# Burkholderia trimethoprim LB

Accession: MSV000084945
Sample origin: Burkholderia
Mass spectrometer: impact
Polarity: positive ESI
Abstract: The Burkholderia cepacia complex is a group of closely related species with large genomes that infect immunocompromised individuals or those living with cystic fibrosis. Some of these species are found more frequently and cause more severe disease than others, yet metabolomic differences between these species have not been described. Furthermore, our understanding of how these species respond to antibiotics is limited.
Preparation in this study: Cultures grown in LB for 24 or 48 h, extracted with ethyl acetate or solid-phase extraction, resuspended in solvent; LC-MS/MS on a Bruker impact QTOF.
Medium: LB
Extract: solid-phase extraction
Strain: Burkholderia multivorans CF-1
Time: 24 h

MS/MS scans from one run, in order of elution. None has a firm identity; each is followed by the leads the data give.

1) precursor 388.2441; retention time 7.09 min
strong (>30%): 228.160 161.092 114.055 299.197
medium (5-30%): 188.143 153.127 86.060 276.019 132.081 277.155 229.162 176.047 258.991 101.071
Likely formula C18H33N3O6 ([M+H]+, ion C18H34N3O6+). Estimated probability 0.85.
Chance of each structure for C18H33N3O6 [M+H]+: CCCCCCCC(O)CC(=O)NCC(=O)NC(C)C(=O)NC(C)C(=O)O (in silico) (0.19) | none of these (0.81)
Peaks: 299.197: C15H27N2O4+ (C3H7NO2 lost) | 277.155: C15H21N2O3+ | 228.160: C12H22NO3+ | 188.143: C13H18N+ | 176.047: C10H8O3+• | 161.092: C6H13N2O3+ | 153.127: C10H17O+ | 132.081: C9H10N+ | 114.055: C5H8NO2+ | 101.071: C4H9N2O+ | 86.060: C4H8NO+

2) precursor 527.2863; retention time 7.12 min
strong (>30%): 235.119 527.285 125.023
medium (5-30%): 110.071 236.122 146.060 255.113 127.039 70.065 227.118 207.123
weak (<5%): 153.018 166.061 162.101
Low-mass fragments fit 127.039 C6H7O3+, 125.023 C6H5O3+, 110.071 C5H8N3+, 70.065 C4H8N+. No formula scored well. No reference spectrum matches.

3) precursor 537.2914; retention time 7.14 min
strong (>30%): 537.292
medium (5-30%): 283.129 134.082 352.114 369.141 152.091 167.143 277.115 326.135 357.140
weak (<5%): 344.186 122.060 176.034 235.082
Low-mass fragments fit 167.143 C11H19O+, 122.060 C7H8NO+. No formula scored well. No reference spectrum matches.

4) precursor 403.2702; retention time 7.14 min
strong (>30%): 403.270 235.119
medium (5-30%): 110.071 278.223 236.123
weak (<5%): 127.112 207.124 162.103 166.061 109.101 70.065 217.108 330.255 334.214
Formula candidates: C22H35N4O3+ (score 0.77, explains 85%). The first would be C22H34N4O3 as [M+H]+. Under C22H35N4O3+: fragments: 278.223 C16H28N3O+, 235.119 C11H15N4O2+, 207.124 C10H15N4O+, 166.061 C7H8N3O2+, 162.103 C9H12N3+, 127.112 C8H15O+, 110.071 C5H8N3+, 109.101 C8H13+, 70.065 C4H8N+. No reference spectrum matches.

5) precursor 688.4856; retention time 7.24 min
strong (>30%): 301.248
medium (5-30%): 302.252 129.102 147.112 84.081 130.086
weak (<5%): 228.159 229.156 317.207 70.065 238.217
Low-mass fragments fit 147.112 C6H15N2O2+, 130.086 C6H12NO2+, 129.102 C6H13N2O+, 84.081 C5H10N+. No formula scored well. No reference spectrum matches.

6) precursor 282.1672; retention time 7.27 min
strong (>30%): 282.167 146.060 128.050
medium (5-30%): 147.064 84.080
The ion is C13H25NNaO4+. This ion alone may not settle the call.

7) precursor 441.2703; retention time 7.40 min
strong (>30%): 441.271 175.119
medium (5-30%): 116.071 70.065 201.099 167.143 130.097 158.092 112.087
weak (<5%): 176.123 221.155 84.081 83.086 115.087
Likely formula C21H36N4O6 ([M+H]+, ion C21H37N4O6+). Likely class: Carboxylic acids and derivatives. Estimated probability 0.88.
Peaks: 441.271: C21H37N4O6+ precursor | 201.099: C7H13N4O3+ | 175.119: C6H15N4O2+ | 167.143: C11H19O+ | 158.092: C6H12N3O2+ | 130.097: C5H12N3O+ | 116.071: C5H10NO2+ | 115.087: C5H11N2O+ | 112.087: C5H10N3+ | 84.081: C5H10N+ | 83.086: C6H11+ | 70.065: C4H8N+

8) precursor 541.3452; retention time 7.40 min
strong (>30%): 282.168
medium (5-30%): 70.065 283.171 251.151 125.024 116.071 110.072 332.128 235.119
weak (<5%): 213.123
Likely formula C13H25NO4 ([2M+Na]+, ion C26H50N2NaO8+). This ion alone may not settle the call. Estimated probability 0.71.
Peaks: 282.168: C13H25NNaO4+ | 213.123: C10H17N2O3+ | 125.024: C6H5O3+ | 116.071: C5H10NO2+ | 70.065: C4H8N+

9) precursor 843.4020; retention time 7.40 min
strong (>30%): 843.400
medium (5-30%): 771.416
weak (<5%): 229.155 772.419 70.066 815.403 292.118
Likely formula C41H56N8O10 ([M+Na]+, ion C41H56N8NaO10+). This ion alone may not settle the call. Estimated probability 0.83.
Peaks: 843.400: C41H56N8NaO10+ precursor | 815.403: C40H56N8NaO9+ (CO lost) | 292.118: C15H18NO5+ | 70.066: C4H8N+

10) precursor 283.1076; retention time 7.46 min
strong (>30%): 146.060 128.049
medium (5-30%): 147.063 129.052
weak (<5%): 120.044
Likely formula C16H14N2O3 ([M+H]+, ion C16H15N2O3+). Estimated probability 0.87.
Peaks: 146.060: C9H8NO+ | 128.049: C9H6N+

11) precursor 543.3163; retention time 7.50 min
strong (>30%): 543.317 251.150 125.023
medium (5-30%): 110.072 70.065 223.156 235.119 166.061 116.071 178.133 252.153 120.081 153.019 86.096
Low-mass fragments fit 125.023 C6H5O3+, 120.081 C8H10N+, 86.096 C5H12N+, 70.065 C4H8N+. Possible markers: 70.065 (proline immonium). No formula scored well. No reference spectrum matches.

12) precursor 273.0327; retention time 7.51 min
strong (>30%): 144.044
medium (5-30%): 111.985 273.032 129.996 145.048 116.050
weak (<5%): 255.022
[M+H]+ of C13H8N2O3S, probably Indolokine A5, O=C(O)c1csc(C(=O)c2c[nH]c3ccccc23)n1. Likely class: Indoles and derivatives. Estimated probability 0.74.
Chance of each structure for C13H8N2O3S [M+H]+: Indolokine A5, O=C(O)c1csc(C(=O)c2c[nH]c3ccccc23)n1 (0.74) | 1H-indole-3-carbonyl 1,3-thiazole-4-carboxylate, O=C(OC(=O)c1c[nH]c2ccccc12)c1cscn1 (0.03) | none of these (0.23)
Peaks: 273.032: C13H9N2O3S+ precursor | 255.022: C13H7N2O2S+ (H2O lost) | 144.044: C9H6NO+ from *C(=O)c1c[nH]c2ccccc12 | 129.996: C4H4NO2S+ from *c1nc(C(=O)O)cs1 | 116.050: C8H6N+ from *c1c[nH]c2ccccc12 | 111.985: C4H2NOS+

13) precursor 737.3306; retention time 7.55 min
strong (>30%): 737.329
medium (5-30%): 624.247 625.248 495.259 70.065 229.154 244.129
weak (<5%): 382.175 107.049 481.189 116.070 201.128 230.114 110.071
Low-mass fragments fit 116.070 C5H10NO2+, 110.071 C5H8N3+, 107.049 C7H7O+, 70.065 C4H8N+. Possible markers: 70.065 (proline immonium). No formula scored well. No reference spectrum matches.

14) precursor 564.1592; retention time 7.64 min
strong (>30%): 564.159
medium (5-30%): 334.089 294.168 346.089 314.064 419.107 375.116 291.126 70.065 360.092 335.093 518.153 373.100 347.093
Losses from the precursor: CH2O2 to 518.153. Low-mass fragments fit 70.065 C4H8N+. Possible markers: 70.065 (proline immonium). No formula scored well. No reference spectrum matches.

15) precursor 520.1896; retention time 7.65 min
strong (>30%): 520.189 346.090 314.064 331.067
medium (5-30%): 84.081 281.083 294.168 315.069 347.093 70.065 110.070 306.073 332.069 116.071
Low-mass fragments fit 116.071 C5H10NO2+, 84.081 C5H10N+, 70.065 C4H8N+. Possible markers: 84.081 (lysine or pipecolate immonium), 70.065 (proline immonium). No formula scored well. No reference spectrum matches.

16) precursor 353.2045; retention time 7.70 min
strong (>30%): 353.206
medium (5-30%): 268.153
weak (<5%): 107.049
Ion formula probably C16H30N2NaO5+. A better scan would help confirm this. Estimated probability 0.76.
Peaks: 353.206: C16H30N2NaO5+ precursor | 268.153: C12H23NNaO4+ (C4H7NO lost) | 107.049: C7H7O+

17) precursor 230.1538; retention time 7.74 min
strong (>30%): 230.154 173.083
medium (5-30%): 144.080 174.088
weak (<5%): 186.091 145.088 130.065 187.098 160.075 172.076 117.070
Tentatively 3-Methyl-2-pentyl-1H-quinolin-4-one, CCCCCc1[nH]c2ccccc2c(=O)c1C (C15H19NO, [M+H]+). Likely class: Quinolines and derivatives. Estimated probability 0.61.
Chance of each structure for C15H19NO [M+H]+: 3-Methyl-2-pentyl-1H-quinolin-4-one, CCCCCc1[nH]c2ccccc2c(=O)c1C (0.61) | 1-Methyl-2-pentyl-4(1H)-quinolinone, CCCCCc1cc(=O)c2ccccc2n1C (0.04) | 2-methyl-3-pentyl-1H-quinolin-4-one, CCCCCc1c(C)[nH]c2ccccc2c1=O (0.04) | none of these (0.31)
Peaks: 230.154: C15H20NO+ precursor | 186.091: C12H12NO+ (C3H8 lost) | 173.083: C11H11NO+• | 144.080: C10H10N+ (C5H10O lost) | 130.065: C9H8N+

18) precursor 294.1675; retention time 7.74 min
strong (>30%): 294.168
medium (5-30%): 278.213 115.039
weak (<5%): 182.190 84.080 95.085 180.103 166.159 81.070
The ion is C14H25NNaO4+. This ion alone may not settle the call. Estimated probability 0.95.
Peaks: 294.168: C14H25NNaO4+ precursor | 182.190: C12H24N+ | 180.103: C10H14NO2+ | 166.159: C11H20N+ | 115.039: C5H7O3+ | 95.085: C7H11+ | 84.080: C5H10N+ | 81.070: C6H9+

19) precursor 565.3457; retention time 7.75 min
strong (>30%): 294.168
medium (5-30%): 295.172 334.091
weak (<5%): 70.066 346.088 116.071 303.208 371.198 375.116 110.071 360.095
[2M+Na]+ of C14H25NO4; a weak lead is 3-hydroxy-C10-homoserine lactone, CCCCCCCC(O)CC(=O)NC1CCOC1=O or something close to it. This ion alone may not settle the call. Estimated probability 0.64.
Peaks: 294.168: C14H25NNaO4+ | 70.066: C4H8N+

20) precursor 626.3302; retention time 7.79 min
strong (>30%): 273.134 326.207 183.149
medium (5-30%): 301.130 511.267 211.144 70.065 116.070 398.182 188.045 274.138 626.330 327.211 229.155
Likely formula C31H43N7O7 ([M+H]+, ion C31H44N7O7+). Estimated probability 0.75.
Peaks: 626.330: C31H44N7O7+ precursor | 511.267: C26H35N6O5+ | 398.182: C20H24N5O4+ | 326.207: C16H28N3O4+ | 301.130: C15H17N4O3+ | 273.134: C14H17N4O2+ | 229.155: C11H21N2O3+ | 211.144: C11H19N2O2+ | 188.045: C9H6N3O2+ | 183.149: C10H19N2O+ | 116.070: C5H10NO2+ | 70.065: C4H8N+

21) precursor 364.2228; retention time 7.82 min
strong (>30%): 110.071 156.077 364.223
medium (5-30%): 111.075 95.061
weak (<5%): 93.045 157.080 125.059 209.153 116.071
Formula candidates: C19H30N3O4+ (score 0.86, explains 73%). The first would be C19H29N3O4 as [M+H]+. Under C19H30N3O4+: fragment formulas: 156.077 C6H10N3O2+, 110.071 C5H8N3+, 95.061 C5H7N2+, 93.045 C5H5N2+. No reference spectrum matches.

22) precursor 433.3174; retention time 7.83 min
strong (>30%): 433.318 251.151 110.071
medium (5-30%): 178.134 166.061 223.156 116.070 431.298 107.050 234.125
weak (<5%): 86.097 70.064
Ion formula probably C24H41N4O3+. Estimated probability 0.79.
Peaks: 433.318: C24H41N4O3+ precursor | 251.151: C12H19N4O2+ | 223.156: C11H19N4O+ | 178.134: C10H16N3+ | 166.061: C7H8N3O2+ | 116.070: C5H10NO2+ | 110.071: C5H8N3+ | 107.050: C7H7O+ | 86.097: C5H12N+ | 70.064: C4H8N+

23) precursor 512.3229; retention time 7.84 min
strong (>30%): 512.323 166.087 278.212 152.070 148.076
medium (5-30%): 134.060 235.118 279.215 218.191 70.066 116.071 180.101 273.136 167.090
Low-mass fragments fit 166.087 C9H12NO2+, 152.070 C8H10NO2+. No formula scored well. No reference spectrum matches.

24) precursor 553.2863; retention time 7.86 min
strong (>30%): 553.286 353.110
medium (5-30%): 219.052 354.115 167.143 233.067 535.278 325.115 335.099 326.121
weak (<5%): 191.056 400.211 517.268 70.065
Low-mass fragments fit 167.143 C11H19O+, 70.065 C4H8N+. No formula scored well. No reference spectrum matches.

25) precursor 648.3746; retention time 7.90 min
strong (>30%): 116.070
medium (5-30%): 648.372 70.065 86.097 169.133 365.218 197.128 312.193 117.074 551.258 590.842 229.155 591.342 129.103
Low-mass fragments fit 129.103 C6H13N2O+, 116.070 C5H10NO2+, 70.065 C4H8N+. Possible markers: 70.065 (proline immonium). Formula candidates: C36H50N5O6+ (score 0.09, explains 69%). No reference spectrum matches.

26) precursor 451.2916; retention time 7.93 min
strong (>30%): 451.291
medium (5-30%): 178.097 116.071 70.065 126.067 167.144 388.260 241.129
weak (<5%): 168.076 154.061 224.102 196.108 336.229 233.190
Ion formula probably C23H39N4O5+. Estimated probability 0.74.
Peaks: 451.291: C23H39N4O5+ precursor | 388.260: C22H34N3O3+ (CH5NO2 lost) | 336.229: C20H32O4+• | 241.129: C10H17N4O3+ | 233.190: C16H25O+ | 224.102: C10H14N3O3+ | 196.108: C9H14N3O2+ | 178.097: C9H12N3O+ | 168.076: C7H10N3O2+ | 167.144: C11H19O+ | 154.061: C6H8N3O2+ | 126.067: C5H8N3O+ | 116.071: C5H10NO2+ | 70.065: C4H8N+

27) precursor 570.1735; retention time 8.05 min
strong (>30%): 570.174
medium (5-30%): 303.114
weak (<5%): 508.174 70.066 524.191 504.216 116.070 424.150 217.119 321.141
[M+Na]+ of C23H37N3O6S3; probably Burkholdac B, CCC(C)C1NC(=O)C2CSSCCC=CC(CC(=O)NC(CCSC)C(=O)N2)OC(=O)CC1O or a near isomer. A better scan would help confirm this. Estimated probability 0.76.
Chance of each structure for C23H37N3O6S3 [M+Na]+: Burkholdac B, CCC(C)C1NC(=O)C2CSSCCC=CC(CC(=O)NC(CCSC)C(=O)N2)OC(=O)CC1O (0.21) | CSCCC1NC(=O)CC2C=CCCSSCC(NC1=O)C(=O)NC(CC(C)C)C(O)CC(=O)O2 (0.08) | none of these (0.71)
Peaks: 570.174: C23H37N3NaO6S3+ precursor | 508.174: C22H35N3NaO3S3+ (CH2O3 lost) | 424.150: C17H27N3NaO6S+ | 321.141: C20H21N2S+ | 217.119: C12H18NaO2+ | 116.070: C5H10NO2+ | 70.066: C4H8N+

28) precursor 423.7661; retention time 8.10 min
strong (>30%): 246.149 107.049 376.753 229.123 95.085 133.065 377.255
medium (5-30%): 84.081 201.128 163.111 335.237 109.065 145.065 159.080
Low-mass fragments fit 163.111 C11H15O+, 159.080 C11H11O+, 109.065 C7H9O+, 107.049 C7H7O+, 95.085 C7H11+, 84.081 C5H10N+. Possible markers: 84.081 (lysine or pipecolate immonium). No formula scored well. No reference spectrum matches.

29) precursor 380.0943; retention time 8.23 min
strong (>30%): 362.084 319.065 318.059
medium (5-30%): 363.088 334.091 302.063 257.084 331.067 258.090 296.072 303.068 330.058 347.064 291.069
Likely formula C21H17NO4S ([M+H]+, ion C21H18NO4S+). Estimated probability 0.86.
Peaks: 362.084: C21H16NO3S+ (H2O lost) | 331.067: C20H13NO2S+• | 330.058: C20H12NO2S+ (CH6O2 lost) | 318.059: C19H12NO2S+ (C2H6O2 lost) | 302.063: C19H12NOS+ (C2H6O3 lost) | 291.069: C15H15O4S+ (C6H3N lost) | 257.084: C18H11NO+•
